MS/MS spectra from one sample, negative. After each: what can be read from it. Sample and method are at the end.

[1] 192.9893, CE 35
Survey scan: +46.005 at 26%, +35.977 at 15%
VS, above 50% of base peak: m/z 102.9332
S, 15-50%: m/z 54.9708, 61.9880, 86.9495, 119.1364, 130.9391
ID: Reads as inorganic or metal-containing ion. This scan alone may not settle the call. (p = 0.78). RT 8.0 min.

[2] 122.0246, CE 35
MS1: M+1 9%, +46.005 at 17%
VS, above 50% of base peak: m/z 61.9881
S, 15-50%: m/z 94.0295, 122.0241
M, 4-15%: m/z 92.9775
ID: Ion formula probably C6H4NO2-. This scan alone may not settle the call. Much of the strong signal is not assigned to this ion. RT 8.0 min.

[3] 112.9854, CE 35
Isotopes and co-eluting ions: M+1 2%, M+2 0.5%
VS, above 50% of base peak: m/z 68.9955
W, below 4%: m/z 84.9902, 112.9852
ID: Likely Trifluoroacetic acid, O=C(O)C(F)(F)F (C2HF3O2, [M-H]-). Class: Carboxylic acids and derivatives. (p = 0.81). RT 8.1 min.
Peaks: 68.9955: CF3- loss of CO2; 112.9852: C2F3O2- precursor
Possible structures for C2HF3O2 [M-H]- (probability): Trifluoroacetic acid, O=C(O)C(F)(F)F (81%); something else (19%)

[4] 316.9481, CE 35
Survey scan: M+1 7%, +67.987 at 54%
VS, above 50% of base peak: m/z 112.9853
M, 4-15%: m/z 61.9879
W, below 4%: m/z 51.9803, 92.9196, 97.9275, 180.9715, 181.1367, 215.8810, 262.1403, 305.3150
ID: Reads as inorganic or metal-containing ion. (p = 0.80). RT 8.1 min.

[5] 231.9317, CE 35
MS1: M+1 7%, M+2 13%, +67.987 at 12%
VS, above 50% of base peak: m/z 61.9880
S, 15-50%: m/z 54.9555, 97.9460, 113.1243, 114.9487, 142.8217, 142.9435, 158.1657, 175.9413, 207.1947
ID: Reads as inorganic or metal-containing ion. This scan alone may not settle the call. (p = 0.78). RT 8.0 min.

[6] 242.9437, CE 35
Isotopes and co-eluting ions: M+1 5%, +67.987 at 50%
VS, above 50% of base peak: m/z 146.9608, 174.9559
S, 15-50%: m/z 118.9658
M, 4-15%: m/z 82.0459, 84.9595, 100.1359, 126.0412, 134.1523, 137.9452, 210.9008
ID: Reads as inorganic or metal-containing ion. This scan alone may not settle the call. (p = 0.78). RT 8.1 min.

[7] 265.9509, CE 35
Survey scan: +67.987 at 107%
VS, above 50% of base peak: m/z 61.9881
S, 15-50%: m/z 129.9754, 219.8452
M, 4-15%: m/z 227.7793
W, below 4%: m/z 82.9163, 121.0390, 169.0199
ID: Probably not a sample metabolite as such: salt cluster ion, C3H3NO9Na3-. (p = 0.97). RT 8.0 min.

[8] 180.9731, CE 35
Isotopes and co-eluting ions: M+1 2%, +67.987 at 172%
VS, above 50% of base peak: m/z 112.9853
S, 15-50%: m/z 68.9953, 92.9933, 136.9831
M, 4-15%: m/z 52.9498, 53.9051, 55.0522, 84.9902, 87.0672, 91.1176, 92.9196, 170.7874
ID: Likely Trifluoroacetic acid, O=C(O)C(F)(F)F (C2HF3O2, [M-H+HCOONa]-). This ion alone may not settle the call. (p = 0.75). RT 8.0 min.
Peaks: 68.9953: CF3- loss of C2HNaO4; 84.9902: CF3O- loss of C2HNaO3; 112.9853: C2F3O2- loss of CHNaO2; 136.9831: C2HF3NaO2- loss of CO2

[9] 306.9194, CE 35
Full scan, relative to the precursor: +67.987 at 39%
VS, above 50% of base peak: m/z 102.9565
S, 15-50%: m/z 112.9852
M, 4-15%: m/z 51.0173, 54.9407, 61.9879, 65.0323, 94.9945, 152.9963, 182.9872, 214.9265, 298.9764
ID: Reads as inorganic or metal-containing ion. (p = 0.80). RT 8.0 min.

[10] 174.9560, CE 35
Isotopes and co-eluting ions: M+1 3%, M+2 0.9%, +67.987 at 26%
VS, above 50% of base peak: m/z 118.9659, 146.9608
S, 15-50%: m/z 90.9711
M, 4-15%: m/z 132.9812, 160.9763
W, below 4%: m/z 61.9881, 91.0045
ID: Probably not a sample metabolite as such: calcium adduct ion, CaC3H3O6-. (p = 0.89). RT 8.0 min.

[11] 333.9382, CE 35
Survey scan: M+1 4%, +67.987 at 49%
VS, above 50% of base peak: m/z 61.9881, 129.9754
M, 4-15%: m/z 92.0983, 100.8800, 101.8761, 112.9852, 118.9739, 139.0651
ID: Probably not a sample metabolite as such: salt cluster ion, C4H4NO11Na4-. (p = 0.94). RT 8.0 min.

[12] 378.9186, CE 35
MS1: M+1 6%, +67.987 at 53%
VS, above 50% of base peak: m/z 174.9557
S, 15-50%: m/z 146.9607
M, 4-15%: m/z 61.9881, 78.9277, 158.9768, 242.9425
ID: Reads as inorganic or metal-containing ion. This scan alone may not settle the call. (p = 0.78). RT 8.0 min.

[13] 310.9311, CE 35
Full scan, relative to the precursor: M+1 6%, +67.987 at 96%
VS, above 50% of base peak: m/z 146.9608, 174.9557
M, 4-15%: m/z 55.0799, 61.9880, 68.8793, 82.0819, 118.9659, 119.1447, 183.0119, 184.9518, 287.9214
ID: Reads as inorganic or metal-containing ion. (p = 0.80). RT 8.0 min.

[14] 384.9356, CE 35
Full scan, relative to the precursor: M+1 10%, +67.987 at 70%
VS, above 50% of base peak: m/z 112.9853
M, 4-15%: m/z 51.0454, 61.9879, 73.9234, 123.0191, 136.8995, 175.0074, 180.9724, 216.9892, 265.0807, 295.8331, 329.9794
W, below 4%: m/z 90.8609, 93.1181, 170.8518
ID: Reads as inorganic or metal-containing ion. (p = 0.80). RT 8.0 min.

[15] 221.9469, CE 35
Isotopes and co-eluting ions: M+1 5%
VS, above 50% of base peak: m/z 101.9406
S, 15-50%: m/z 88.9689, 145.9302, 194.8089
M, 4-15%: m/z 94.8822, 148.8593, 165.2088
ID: Probably not a sample metabolite as such: iron adduct ion, FeC4H6O7-. (p = 0.60). RT 8.0 min.

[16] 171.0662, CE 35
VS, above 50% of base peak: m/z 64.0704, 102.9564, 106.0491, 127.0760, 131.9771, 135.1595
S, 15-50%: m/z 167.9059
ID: The ion is C8H11O4-. This scan alone may not settle the call. Much of the strong signal is not assigned to this ion. The spectrum may be mixed. RT 8.0 min.

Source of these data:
Sample origin: Vibrio cholerae
Instrument: Thermo Fusion Orbitrap
This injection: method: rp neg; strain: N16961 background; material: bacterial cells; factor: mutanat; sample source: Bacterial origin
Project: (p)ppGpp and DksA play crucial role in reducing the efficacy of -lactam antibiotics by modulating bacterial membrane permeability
